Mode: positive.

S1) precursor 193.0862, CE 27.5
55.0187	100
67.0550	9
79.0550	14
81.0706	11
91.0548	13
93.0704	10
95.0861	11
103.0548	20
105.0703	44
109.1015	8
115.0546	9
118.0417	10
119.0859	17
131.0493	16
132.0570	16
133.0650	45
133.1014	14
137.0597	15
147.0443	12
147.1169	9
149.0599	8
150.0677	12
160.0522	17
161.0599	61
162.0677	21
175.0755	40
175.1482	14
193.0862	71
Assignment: Tentatively 3,4-dimethoxy cinnamaldehyde, COc1ccc(C=CC=O)cc1OC (C11H12O3, [M+H]+).
Ranked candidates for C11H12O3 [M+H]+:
- 3,4-dimethoxy cinnamaldehyde, COc1ccc(C=CC=O)cc1OC, p=62%
- other, p=38%
Fragment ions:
- m/z 193.0862 C11H13O3+ precursor
- m/z 175.0755 C11H11O2+ (H2O lost)
- m/z 162.0677 C10H10O2+•
- m/z 161.0599 C10H9O2+ (CH4O lost)
- m/z 160.0522 C10H8O2+•
- m/z 150.0677 C9H10O2+•
- m/z 149.0599 C9H9O2+ (C2H4O lost)
- m/z 147.0443 C9H7O2+ (C2H6O lost)
- m/z 137.0597 C8H9O2+ (C3H4O lost)
- m/z 133.0650 C9H9O+ (C2H4O2 lost)
- m/z 132.0570 C9H8O+•
- m/z 131.0493 C9H7O+ (C2H6O2 lost)
- m/z 119.0859 C9H11+ (C2H2O3 lost)
- m/z 118.0417 C8H6O+•
- m/z 115.0546 C9H7+ (C2H6O3 lost)
- m/z 109.1015 C8H13+ (C3O3 lost)
- m/z 105.0703 C8H9+ (C3H4O3 lost)
- m/z 103.0548 C8H7+ (C3H6O3 lost)
- m/z 95.0861 C7H11+ (C4H2O3 lost)
- m/z 93.0704 C7H9+ (C4H4O3 lost)
- m/z 91.0548 C7H7+ (C4H6O3 lost)
- m/z 81.0706 C6H9+ (C5H4O3 lost)
- m/z 79.0550 C6H7+ (C5H6O3 lost)
- m/z 67.0550 C5H7+ (C6H6O3 lost)
- m/z 55.0187 C3H3O+ (C8H10O2 lost)

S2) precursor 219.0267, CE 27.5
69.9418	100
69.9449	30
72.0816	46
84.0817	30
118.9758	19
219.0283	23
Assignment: Reads as inorganic or metal-containing ion.

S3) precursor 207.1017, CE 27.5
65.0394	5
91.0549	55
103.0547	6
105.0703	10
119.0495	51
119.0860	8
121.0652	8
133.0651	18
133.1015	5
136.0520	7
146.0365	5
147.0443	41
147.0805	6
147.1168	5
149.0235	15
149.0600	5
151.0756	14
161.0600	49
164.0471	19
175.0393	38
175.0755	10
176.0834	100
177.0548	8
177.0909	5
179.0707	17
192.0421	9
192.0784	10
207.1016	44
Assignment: Tentatively 3,4,5-Trimethoxycinnamyl alcohol, COc1cc(C=CCO)cc(OC)c1OC (C12H16O4, [M+H-H2O]+).
Ranked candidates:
- 3,4,5-Trimethoxycinnamyl alcohol, COc1cc(C=CCO)cc(OC)c1OC as [M+H-H2O]+, p=57%
- 6,8-dimethoxy-4-methyl-4H-chromene, COc1cc(OC)c2c(c1)C(C)C=CO2 as [M+H]+, p=4%
- other, p=39%
Fragment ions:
- m/z 207.1016 C12H15O3+ precursor
- m/z 179.0707 C10H11O3+ (C2H4 lost)
- m/z 177.0909 C11H13O2+ (CH2O lost)
- m/z 177.0548 C10H9O3+ (C2H6 lost)
- m/z 176.0834 C11H12O2+•
- m/z 175.0755 C11H11O2+ (CH4O lost)
- m/z 164.0471 C9H8O3+•
- m/z 161.0600 C10H9O2+ (C2H6O lost)
- m/z 151.0756 C9H11O2+ (C3H4O lost)
- m/z 149.0600 C9H9O2+ (C3H6O lost)
- m/z 149.0235 C8H5O3+ (C4H10 lost)
- m/z 147.0805 C10H11O+ (C2H4O2 lost)
- m/z 147.0443 C9H7O2+ (C3H8O lost)
- m/z 133.1015 C10H13+ (C2H2O3 lost)
- m/z 133.0651 C9H9O+ (C3H6O2 lost)
- m/z 121.0652 C8H9O+ (C4H6O2 lost)
- m/z 119.0860 C9H11+ (C3H4O3 lost)
- m/z 119.0495 C8H7O+ (C4H8O2 lost)
- m/z 105.0703 C8H9+ (C4H6O3 lost)
- m/z 103.0547 C8H7+ (C4H8O3 lost)
- m/z 91.0549 C7H7+ (C5H8O3 lost)
- m/z 65.0394 C5H5+ (C7H10O3 lost)

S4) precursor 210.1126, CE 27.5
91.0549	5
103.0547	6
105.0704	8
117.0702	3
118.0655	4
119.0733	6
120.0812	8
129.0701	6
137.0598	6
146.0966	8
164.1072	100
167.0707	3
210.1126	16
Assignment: Tentatively 2-(2-hydroxyethylamino)-3-phenylpropanoic acid, O=C(O)C(Cc1ccccc1)NCCO (C11H15NO3, [M+H]+). Likely class: Carboxylic acids and derivatives.
Ranked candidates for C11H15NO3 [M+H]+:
- 2-(2-hydroxyethylamino)-3-phenylpropanoic acid, O=C(O)C(Cc1ccccc1)NCCO, p=66%
- other, p=34%
Fragment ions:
- m/z 210.1126 C11H16NO3+ precursor
- m/z 164.1072 C10H14NO+ (CH2O2 lost)
- m/z 146.0966 C10H12N+ (CH2O2 + H2O lost)
- m/z 137.0598 C8H9O2+ (C3H7NO lost)
- m/z 129.0701 C10H9+ (CH7NO3 lost)
- m/z 120.0812 C8H10N+ (C3H6O3 lost)
- m/z 105.0704 C8H9+ (C3H7NO3 lost)
- m/z 103.0547 C8H7+ (C3H9NO3 lost)
- m/z 91.0549 C7H7+ (C4H9NO3 lost)

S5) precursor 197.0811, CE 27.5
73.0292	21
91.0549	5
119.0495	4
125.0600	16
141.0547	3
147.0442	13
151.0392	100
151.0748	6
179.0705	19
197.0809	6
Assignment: Tentatively beta-Hydroxypropiovanillone, COc1cc(C(=O)CCO)ccc1O (C10H12O4, [M+H]+). Likely class: Organooxygen compounds.
Ranked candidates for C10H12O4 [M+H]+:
- beta-Hydroxypropiovanillone, COc1cc(C(=O)CCO)ccc1O, p=62%
- other, p=38%
Fragment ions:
- m/z 197.0809 C10H13O4+ precursor
- m/z 179.0705 C10H11O3+ (H2O lost)
- m/z 151.0748 C9H11O2+ (CH2O2 lost)
- m/z 151.0392 C8H7O3+ (C2H6O lost)
- m/z 147.0442 C9H7O2+ (CH6O2 lost)
- m/z 125.0600 C7H9O2+ (C3H4O2 lost)
- m/z 119.0495 C8H7O+ (C2H6O3 lost)
- m/z 91.0549 C7H7+ (C3H6O4 lost)
- m/z 73.0292 C3H5O2+ (C7H8O2 lost)

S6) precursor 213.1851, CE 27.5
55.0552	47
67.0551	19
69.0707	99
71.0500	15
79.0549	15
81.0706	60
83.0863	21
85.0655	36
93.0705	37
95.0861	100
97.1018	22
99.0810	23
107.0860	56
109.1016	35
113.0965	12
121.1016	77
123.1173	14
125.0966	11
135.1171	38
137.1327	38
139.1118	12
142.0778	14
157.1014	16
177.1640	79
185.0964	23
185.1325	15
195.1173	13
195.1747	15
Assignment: Likely formula C13H24O2 ([M+H]+, ion C13H25O2+).
Fragment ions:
- m/z 195.1747 C13H23O+ (H2O lost)
- m/z 177.1640 C13H21+ (2 H2O lost)
- m/z 139.1118 C9H15O+ (C4H10O lost)
- m/z 137.1327 C10H17+ (C3H8O2 lost)
- m/z 135.1171 C10H15+ (C3H10O2 lost)
- m/z 125.0966 C8H13O+ (C5H12O lost)
- m/z 123.1173 C9H15+ (C4H10O2 lost)
- m/z 113.0965 C7H13O+ (C6H12O lost)
- m/z 109.1016 C8H13+ (C5H12O2 lost)
- m/z 107.0860 C8H11+ (C5H14O2 lost)
- m/z 99.0810 C6H11O+ (C7H14O lost)
- m/z 97.1018 C7H13+ (C6H12O2 lost)
- m/z 95.0861 C7H11+ (C6H14O2 lost)
- m/z 93.0705 C7H9+ (C6H16O2 lost)
- m/z 85.0655 C5H9O+ (C8H16O lost)
- m/z 83.0863 C6H11+ (C7H14O2 lost)
- m/z 81.0706 C6H9+ (C7H16O2 lost)
- m/z 79.0549 C6H7+ (C7H18O2 lost)
- m/z 71.0500 C4H7O+ (C9H18O lost)
- m/z 69.0707 C5H9+ (C8H16O2 lost)
- m/z 67.0551 C5H7+ (C8H18O2 lost)
- m/z 55.0552 C4H7+ (C9H18O2 lost)

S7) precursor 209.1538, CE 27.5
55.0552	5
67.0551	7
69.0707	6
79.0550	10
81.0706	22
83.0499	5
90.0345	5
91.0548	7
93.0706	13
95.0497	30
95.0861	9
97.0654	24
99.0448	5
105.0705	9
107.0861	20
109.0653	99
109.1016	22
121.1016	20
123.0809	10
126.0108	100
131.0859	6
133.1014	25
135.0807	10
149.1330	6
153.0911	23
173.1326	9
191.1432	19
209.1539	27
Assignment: The ion is C13H21O2+.
Fragment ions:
- m/z 209.1539 C13H21O2+ precursor
- m/z 191.1432 C13H19O+ (H2O lost)
- m/z 173.1326 C13H17+ (2 H2O lost)
- m/z 153.0911 C9H13O2+ (C4H8 lost)
- m/z 149.1330 C11H17+ (C2H4O2 lost)
- m/z 135.0807 C9H11O+ (C4H10O lost)
- m/z 133.1014 C10H13+ (C3H8O2 lost)
- m/z 131.0859 C10H11+ (C3H10O2 lost)
- m/z 123.0809 C8H11O+ (C5H10O lost)
- m/z 121.1016 C9H13+ (C4H8O2 lost)
- m/z 109.1016 C8H13+ (C5H8O2 lost)
- m/z 109.0653 C7H9O+ (C6H12O lost)
- m/z 107.0861 C8H11+ (C5H10O2 lost)
- m/z 105.0705 C8H9+ (C5H12O2 lost)
- m/z 99.0448 C5H7O2+ (C8H14 lost)
- m/z 97.0654 C6H9O+ (C7H12O lost)
- m/z 95.0861 C7H11+ (C6H10O2 lost)
- m/z 95.0497 C6H7O+ (C7H14O lost)
- m/z 93.0706 C7H9+ (C6H12O2 lost)
- m/z 91.0548 C7H7+ (C6H14O2 lost)
- m/z 83.0499 C5H7O+ (C8H14O lost)
- m/z 81.0706 C6H9+ (C7H12O2 lost)
- m/z 79.0550 C6H7+ (C7H14O2 lost)
- m/z 69.0707 C5H9+ (C8H12O2 lost)
- m/z 67.0551 C5H7+ (C8H14O2 lost)
- m/z 55.0552 C4H7+ (C9H14O2 lost)

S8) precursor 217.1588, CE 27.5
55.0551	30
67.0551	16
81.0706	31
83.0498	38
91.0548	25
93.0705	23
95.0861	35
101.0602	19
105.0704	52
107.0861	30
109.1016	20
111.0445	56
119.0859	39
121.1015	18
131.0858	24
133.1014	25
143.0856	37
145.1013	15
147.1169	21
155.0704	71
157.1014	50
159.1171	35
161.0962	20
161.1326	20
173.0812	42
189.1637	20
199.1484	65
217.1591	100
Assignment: The ion is C15H21O+.
Fragment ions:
- m/z 217.1591 C15H21O+ precursor
- m/z 199.1484 C15H19+ (H2O lost)
- m/z 189.1637 C14H21+ (CO lost)
- m/z 161.1326 C12H17+ (C3H4O lost)
- m/z 161.0962 C11H13O+ (C4H8 lost)
- m/z 159.1171 C12H15+ (C3H6O lost)
- m/z 157.1014 C12H13+ (C3H8O lost)
- m/z 147.1169 C11H15+ (C4H6O lost)
- m/z 145.1013 C11H13+ (C4H8O lost)
- m/z 143.0856 C11H11+ (C4H10O lost)
- m/z 133.1014 C10H13+ (C5H8O lost)
- m/z 131.0858 C10H11+ (C5H10O lost)
- m/z 121.1015 C9H13+ (C6H8O lost)
- m/z 119.0859 C9H11+ (C6H10O lost)
- m/z 109.1016 C8H13+ (C7H8O lost)
- m/z 107.0861 C8H11+ (C7H10O lost)
- m/z 105.0704 C8H9+ (C7H12O lost)
- m/z 95.0861 C7H11+ (C8H10O lost)
- m/z 93.0705 C7H9+ (C8H12O lost)
- m/z 91.0548 C7H7+ (C8H14O lost)
- m/z 83.0498 C5H7O+ (C10H14 lost)
- m/z 81.0706 C6H9+ (C9H12O lost)
- m/z 67.0551 C5H7+ (C10H14O lost)
- m/z 55.0551 C4H7+ (C11H14O lost)

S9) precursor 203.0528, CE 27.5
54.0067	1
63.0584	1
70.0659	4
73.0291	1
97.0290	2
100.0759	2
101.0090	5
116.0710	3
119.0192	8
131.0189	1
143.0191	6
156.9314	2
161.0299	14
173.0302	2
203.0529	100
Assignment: Unknown.

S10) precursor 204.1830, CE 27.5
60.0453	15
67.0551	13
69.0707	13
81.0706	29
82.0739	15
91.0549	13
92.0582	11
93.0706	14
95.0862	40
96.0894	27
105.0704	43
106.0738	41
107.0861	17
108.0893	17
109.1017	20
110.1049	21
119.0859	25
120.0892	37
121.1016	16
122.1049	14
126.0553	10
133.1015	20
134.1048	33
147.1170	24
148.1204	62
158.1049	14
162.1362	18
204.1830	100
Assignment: Neutral losses: C3H6 to 162.1362, C4H8 to 148.1204.

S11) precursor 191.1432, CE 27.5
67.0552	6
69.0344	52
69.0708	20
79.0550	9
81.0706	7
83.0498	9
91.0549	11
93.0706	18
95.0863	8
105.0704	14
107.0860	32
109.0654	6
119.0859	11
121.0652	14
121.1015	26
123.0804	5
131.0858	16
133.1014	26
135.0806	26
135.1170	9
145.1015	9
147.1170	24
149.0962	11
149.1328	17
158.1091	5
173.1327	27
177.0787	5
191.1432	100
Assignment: Likely formula C13H18O ([M+H]+, ion C13H19O+).
Ranked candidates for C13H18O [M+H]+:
- 4-[(E)-but-2-enylidene]-3,5,5-trimethylcyclohex-2-en-1-one, CC=CC=C1C(C)=CC(=O)CC1(C)C, p=28%
- Damascenone, CC=CC(=O)C1=C(C)C=CCC1(C)C, p=26%
- 1,5,9-trimethylbicyclo[4.3.1]deca-4,8-dien-3-one, CC1=CC(=O)CC2(C)CC1CC=C2C, p=4%
- 4,8,8a-trimethyl-1,4a,5,6-tetrahydronaphthalen-2-one, CC1=CC(=O)CC2(C)C(C)=CCCC12, p=4%
- 5,5,7-trimethyl-3,4,4a,6-tetrahydronaphthalen-2-one, CC1=CC2=CC(=O)CCC2C(C)(C)C1, p=3%
- other, p=35%
Fragment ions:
- m/z 191.1432 C13H19O+ precursor
- m/z 173.1327 C13H17+ (H2O lost)
- m/z 158.1091 C12H14+•
- m/z 149.1328 C11H17+ (C2H2O lost)
- m/z 149.0962 C10H13O+ (C3H6 lost)
- m/z 147.1170 C11H15+ (C2H4O lost)
- m/z 145.1015 C11H13+ (C2H6O lost)
- m/z 135.1170 C10H15+ (C3H4O lost)
- m/z 135.0806 C9H11O+ (C4H8 lost)
- m/z 133.1014 C10H13+ (C3H6O lost)
- m/z 131.0858 C10H11+ (C3H8O lost)
- m/z 123.0804 C8H11O+ (C5H8 lost)
- m/z 121.1015 C9H13+ (C4H6O lost)
- m/z 121.0652 C8H9O+ (C5H10 lost)
- m/z 119.0859 C9H11+ (C4H8O lost)
- m/z 109.0654 C7H9O+ (C6H10 lost)
- m/z 107.0860 C8H11+ (C5H8O lost)
- m/z 105.0704 C8H9+ (C5H10O lost)
- m/z 95.0863 C7H11+ (C6H8O lost)
- m/z 93.0706 C7H9+ (C6H10O lost)
- m/z 91.0549 C7H7+ (C6H12O lost)
- m/z 83.0498 C5H7O+ (C8H12 lost)
- m/z 81.0706 C6H9+ (C7H10O lost)
- m/z 79.0550 C6H7+ (C7H12O lost)
- m/z 69.0708 C5H9+ (C8H10O lost)
- m/z 69.0344 C4H5O+ (C9H14 lost)
- m/z 67.0552 C5H7+ (C8H12O lost)

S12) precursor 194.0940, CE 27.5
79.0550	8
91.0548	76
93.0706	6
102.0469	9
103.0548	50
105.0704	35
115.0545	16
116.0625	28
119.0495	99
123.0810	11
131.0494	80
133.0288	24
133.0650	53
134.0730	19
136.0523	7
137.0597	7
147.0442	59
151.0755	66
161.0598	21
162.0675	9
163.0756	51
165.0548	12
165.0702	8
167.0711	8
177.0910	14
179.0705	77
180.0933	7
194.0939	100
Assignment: Neutral losses: C2H4O2 to 134.0730. By mass alone: 167.0711 C9H11O3+, 123.0810 C8H11O+, 115.0545 C9H7+, 105.0704 C8H9+, 103.0548 C8H7+, 93.0706 C7H9+, 91.0548 C7H7+. Possible markers: 91.0548 (benzyl or tropylium). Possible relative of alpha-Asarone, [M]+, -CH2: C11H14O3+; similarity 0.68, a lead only.

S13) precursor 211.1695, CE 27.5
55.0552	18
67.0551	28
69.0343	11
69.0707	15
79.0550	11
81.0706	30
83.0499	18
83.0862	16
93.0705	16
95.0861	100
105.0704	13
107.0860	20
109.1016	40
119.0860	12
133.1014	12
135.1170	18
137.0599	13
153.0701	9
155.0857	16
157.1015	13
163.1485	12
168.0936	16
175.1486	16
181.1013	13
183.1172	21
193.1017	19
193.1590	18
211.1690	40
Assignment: Tentatively the lipid FA 13:1;O (C13H24O3, [M+H-H2O]+).
Fragment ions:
- m/z 211.1690 C13H23O2+ precursor
- m/z 193.1590 C13H21O+ (H2O lost)
- m/z 175.1486 C13H19+ (2 H2O lost)
- m/z 163.1485 C12H19+ (CH4O2 lost)
- m/z 135.1170 C10H15+ (C3H8O2 lost)
- m/z 133.1014 C10H13+ (C3H10O2 lost)
- m/z 109.1016 C8H13+ (C5H10O2 lost)
- m/z 107.0860 C8H11+ (C5H12O2 lost)
- m/z 105.0704 C8H9+ (C5H14O2 lost)
- m/z 95.0861 C7H11+ (C6H12O2 lost)
- m/z 93.0705 C7H9+ (C6H14O2 lost)
- m/z 83.0862 C6H11+ (C7H12O2 lost)
- m/z 83.0499 C5H7O+ (C8H16O lost)
- m/z 81.0706 C6H9+ (C7H14O2 lost)
- m/z 79.0550 C6H7+ (C7H16O2 lost)
- m/z 69.0707 C5H9+ (C8H14O2 lost)
- m/z 69.0343 C4H5O+ (C9H18O lost)
- m/z 67.0551 C5H7+ (C8H16O2 lost)
- m/z 55.0552 C4H7+ (C9H16O2 lost)

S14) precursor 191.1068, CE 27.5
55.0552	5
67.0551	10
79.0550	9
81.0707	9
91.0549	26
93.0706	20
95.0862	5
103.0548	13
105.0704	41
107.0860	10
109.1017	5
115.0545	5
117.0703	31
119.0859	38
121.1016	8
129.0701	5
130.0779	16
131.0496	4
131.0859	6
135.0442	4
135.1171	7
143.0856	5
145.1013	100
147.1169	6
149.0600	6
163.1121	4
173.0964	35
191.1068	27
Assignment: [M+H]+ of C12H14O2, probably CCC=Cc1oc(O)c2c1CCC=C2.
Ranked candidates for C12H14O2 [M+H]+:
- CCC=Cc1oc(O)c2c1CCC=C2, p=73%
- other, p=27%
Fragment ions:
- m/z 191.1068 C12H15O2+ precursor
- m/z 173.0964 C12H13O+ (H2O lost)
- m/z 163.1121 C11H15O+ (CO lost)
- m/z 149.0600 C9H9O2+ (C3H6 lost)
- m/z 147.1169 C11H15+ (CO2 lost)
- m/z 145.1013 C11H13+ (CH2O2 lost)
- m/z 143.0856 C11H11+ (CH4O2 lost)
- m/z 135.1171 C10H15+ (C2O2 lost)
- m/z 135.0442 C8H7O2+ (C4H8 lost)
- m/z 131.0859 C10H11+ (C2H4O2 lost)
- m/z 130.0779 C10H10+•
- m/z 129.0701 C10H9+ (C2H6O2 lost)
- m/z 121.1016 C9H13+ (C3H2O2 lost)
- m/z 119.0859 C9H11+ (C3H4O2 lost)
- m/z 117.0703 C9H9+ (C3H6O2 lost)
- m/z 115.0545 C9H7+ (C3H8O2 lost)
- m/z 109.1017 C8H13+ (C4H2O2 lost)
- m/z 107.0860 C8H11+ (C4H4O2 lost)
- m/z 105.0704 C8H9+ (C4H6O2 lost)
- m/z 103.0548 C8H7+ (C4H8O2 lost)
- m/z 95.0862 C7H11+ (C5H4O2 lost)
- m/z 93.0706 C7H9+ (C5H6O2 lost)
- m/z 91.0549 C7H7+ (C5H8O2 lost)
- m/z 81.0707 C6H9+ (C6H6O2 lost)
- m/z 79.0550 C6H7+ (C6H8O2 lost)
- m/z 67.0551 C5H7+ (C7H8O2 lost)
- m/z 55.0552 C4H7+ (C8H8O2 lost)

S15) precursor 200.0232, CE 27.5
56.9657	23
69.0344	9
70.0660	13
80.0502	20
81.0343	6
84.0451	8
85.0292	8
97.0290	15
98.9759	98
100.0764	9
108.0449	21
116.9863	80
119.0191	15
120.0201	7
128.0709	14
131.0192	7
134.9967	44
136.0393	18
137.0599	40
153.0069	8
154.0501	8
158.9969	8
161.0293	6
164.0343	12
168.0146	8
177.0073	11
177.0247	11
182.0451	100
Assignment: By mass alone: 136.0393 C7H6NO2+, 108.0449 C6H6NO+, 97.0290 C5H5O2+, 84.0451 C4H6NO+.

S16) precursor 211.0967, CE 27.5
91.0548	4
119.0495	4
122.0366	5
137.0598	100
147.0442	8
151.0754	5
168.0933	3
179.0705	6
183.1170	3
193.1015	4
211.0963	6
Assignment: Likely formula C11H14O4 ([M+H]+, ion C11H15O4+). Likely class: Phenols.
Ranked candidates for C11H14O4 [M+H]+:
- COC(=O)CCc1ccc(O)c(OC)c1, p=49%
- other, p=51%
Fragment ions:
- m/z 211.0963 C11H15O4+ precursor
- m/z 179.0705 C10H11O3+ (CH4O lost)
- m/z 151.0754 C9H11O2+ (C2H4O2 lost)
- m/z 147.0442 C9H7O2+ (C2H8O2 lost)
- m/z 137.0598 C8H9O2+ (C3H6O2 lost)
- m/z 119.0495 C8H7O+ (C3H8O3 lost)
- m/z 91.0548 C7H7+ (C4H8O4 lost)

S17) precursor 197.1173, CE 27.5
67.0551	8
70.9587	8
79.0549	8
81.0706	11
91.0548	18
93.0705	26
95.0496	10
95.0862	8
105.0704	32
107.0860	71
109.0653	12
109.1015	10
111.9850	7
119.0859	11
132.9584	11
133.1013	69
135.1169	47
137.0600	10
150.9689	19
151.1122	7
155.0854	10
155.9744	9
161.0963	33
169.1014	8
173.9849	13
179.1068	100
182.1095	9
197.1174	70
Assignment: [M+H]+ of C11H16O3, probably Loliolide, CC1(C)CC(O)CC2(C)OC(=O)C=C12. Likely class: Benzofurans.
Ranked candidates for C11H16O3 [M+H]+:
- Loliolide, CC1(C)CC(O)CC2(C)OC(=O)C=C12, p=82%
- other, p=18%
Fragment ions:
- m/z 197.1174 C11H17O3+ precursor
- m/z 179.1068 C11H15O2+ (H2O lost)
- m/z 161.0963 C11H13O+ (2 H2O lost)
- m/z 151.1122 C10H15O+ (CH2O2 lost)
- m/z 137.0600 C8H9O2+ (C3H8O lost)
- m/z 135.1169 C10H15+ (CH2O3 lost)
- m/z 133.1013 C10H13+ (CH2O2 + H2O lost)
- m/z 119.0859 C9H11+ (C2H6O3 lost)
- m/z 109.1015 C8H13+ (C3H4O3 lost)
- m/z 109.0653 C7H9O+ (C4H8O2 lost)
- m/z 107.0860 C8H11+ (C3H6O3 lost)
- m/z 105.0704 C8H9+ (C3H8O3 lost)
- m/z 95.0862 C7H11+ (C4H6O3 lost)
- m/z 95.0496 C6H7O+ (C5H10O2 lost)
- m/z 93.0705 C7H9+ (C4H8O3 lost)
- m/z 91.0548 C7H7+ (C4H10O3 lost)
- m/z 81.0706 C6H9+ (C5H8O3 lost)
- m/z 79.0549 C6H7+ (C5H10O3 lost)
- m/z 67.0551 C5H7+ (C6H10O3 lost)

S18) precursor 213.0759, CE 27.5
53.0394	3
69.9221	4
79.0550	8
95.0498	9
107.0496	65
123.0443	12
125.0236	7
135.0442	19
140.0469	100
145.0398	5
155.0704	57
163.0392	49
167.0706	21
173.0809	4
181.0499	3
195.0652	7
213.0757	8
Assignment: [M+H]+ of C10H12O5, probably Danielone, COc1cc(C(=O)CO)cc(OC)c1O. Likely class: Organooxygen compounds.
Ranked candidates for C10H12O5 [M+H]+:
- Danielone, COc1cc(C(=O)CO)cc(OC)c1O, p=74%
- other, p=26%
Fragment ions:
- m/z 213.0757 C10H13O5+ precursor
- m/z 195.0652 C10H11O4+ (H2O lost)
- m/z 167.0706 C9H11O3+ (CH2O2 lost)
- m/z 163.0392 C9H7O3+ (CH6O2 lost)
- m/z 155.0704 C8H11O3+ (C2H2O2 lost)
- m/z 140.0469 C7H8O3+•
- m/z 135.0442 C8H7O2+ methylenedioxybenzyl or methoxybenzoyl
- m/z 125.0236 C6H5O3+ (C4H8O2 lost)
- m/z 123.0443 C7H7O2+ (C3H6O3 lost)
- m/z 107.0496 C7H7O+ (C3H6O4 lost)
- m/z 95.0498 C6H7O+ (C4H6O4 lost)
- m/z 79.0550 C6H7+ (C4H6O5 lost)

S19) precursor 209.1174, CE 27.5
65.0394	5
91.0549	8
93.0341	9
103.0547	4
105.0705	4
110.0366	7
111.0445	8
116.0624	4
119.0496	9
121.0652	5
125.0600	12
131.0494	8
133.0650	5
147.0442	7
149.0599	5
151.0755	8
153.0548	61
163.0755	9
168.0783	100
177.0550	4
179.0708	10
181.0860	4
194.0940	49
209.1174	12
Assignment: The ion is C12H17O3+. Likely class: Phenol ethers.
Fragment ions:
- m/z 209.1174 C12H17O3+ precursor
- m/z 194.0940 C11H14O3+•
- m/z 179.0708 C10H11O3+ (C2H6 lost)
- m/z 168.0783 C9H12O3+•
- m/z 163.0755 C10H11O2+ (C2H6O lost)
- m/z 153.0548 C8H9O3+ (C4H8 lost)
- m/z 151.0755 C9H11O2+ (C3H6O lost)
- m/z 149.0599 C9H9O2+ (C3H8O lost)
- m/z 147.0442 C9H7O2+ (C3H10O lost)
- m/z 133.0650 C9H9O+ (C3H8O2 lost)
- m/z 131.0494 C9H7O+ (C3H10O2 lost)
- m/z 125.0600 C7H9O2+ (C5H8O lost)
- m/z 121.0652 C8H9O+ (C4H8O2 lost)
- m/z 119.0496 C8H7O+ (C4H10O2 lost)
- m/z 111.0445 C6H7O2+ (C6H10O lost)
- m/z 93.0341 C6H5O+ (C6H12O2 lost)
- m/z 91.0549 C7H7+ (C5H10O3 lost)
- m/z 65.0394 C5H5+ (C7H12O3 lost)

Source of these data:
Organism listed for the study: Laurus nobilis
Acquired on: Q Exactive
Data set: Reference metabolome of Laurus nobilis, several tissues, redundant spectra removed
